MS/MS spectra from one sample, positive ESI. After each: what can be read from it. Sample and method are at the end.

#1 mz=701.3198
below 10%:
527.2652, 539.2613, 555.2949, 578.2506 [C31H36N3O8+], 583.2905, 599.2863 [C34H39N4O6+], 609.2706 [C35H37N4O6+], 610.2766 [C32H40N3O9+], 616.3158, 639.2704, 641.2972 [C36H41N4O7+], 670.2966
10-40%:
567.2593, 568.2637, 577.2434 [C33H37O9+], 613.3021 [C35H41N4O6+], 638.2700, 669.2936 [C37H41N4O8+]
above 40% of base peak:
614.3098, 615.3131, 637.2661 [C36H37N4O7+], 701.3200 [C38H45N4O9+ (precursor)]
Result: Likely formula C38H44N4O9 ([M+H]+, ion C38H45N4O9+). (p = 0.84). RT = 5.0 min

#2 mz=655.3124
below 10%:
493.2556 [C28H35N3O5+•], 521.2524 [C31H37O7+], 549.2467 [C30H35N3O7+•], 551.2674, 552.2683 [C30H38N3O7+], 561.2490 [C34H33N4O4+], 565.2823, 566.2862 [C31H40N3O7+], 567.2907, 581.2424 [C35H35NO7+•], 581.2736 [C34H37N4O5+], 596.2937, 597.3005, 608.2650, 609.2695 [C35H37N4O6+], 623.2861 [C36H39N4O6+], 624.2896, 625.2939, 653.2980, 653.5315
10-40%:
595.2916 [C35H39N4O5+]
above 40% of base peak:
655.3137 [C37H43N4O7+ (precursor)]
Result: Best ion formula, uncertain: C37H43N4O7+. (p = 0.65). RT = 5.1 min.
Candidates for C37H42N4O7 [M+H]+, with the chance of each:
C=Cc1c2[nH]c(c1C)C=C1NC(=C(C(=O)C(=O)OC)c3[nH]c(c(C)c3C(=O)OC)C=c3[nH]c(c(C)c3CC)=C2)C(CCC(=O)OC)C1C 0.07
C=Cc1c(C)c2cc3[nH]c(cc4nc(c(CC(=O)OC)c5nc(cc1[nH]2)C(C)=C5C(=O)OC)C(CCC(=O)OC)C4C)c(C)c3CCO 0.04
something else 0.89

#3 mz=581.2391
below 10%:
121.0737, 454.1952, 477.2215, 507.2246, 554.2491, 578.4152, 579.2700, 579.3492, 579.3881, 579.4261
10-40%:
506.2230, 537.2501 [C31H37O8+], 538.2544, 553.2452 [C31H37O9+]
above 40% of base peak:
505.2213 [C30H33O7+], 581.2384 [C32H37O10+ (precursor)]
Result: Best ion formula, uncertain: C32H37O10+. (p = 0.56). RT = 5.1 min

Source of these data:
Species: Lyngbya semiplena
Acquired on: impact HD
Study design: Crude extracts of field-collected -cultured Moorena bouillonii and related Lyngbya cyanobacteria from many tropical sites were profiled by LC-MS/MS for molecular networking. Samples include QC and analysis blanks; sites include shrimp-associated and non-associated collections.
Sample: material: cyanobacterial biomass; setting: Panama; extract: dichloromethane-methanol (2:1)
Dataset: Moorena bouillonii extracts
MassIVE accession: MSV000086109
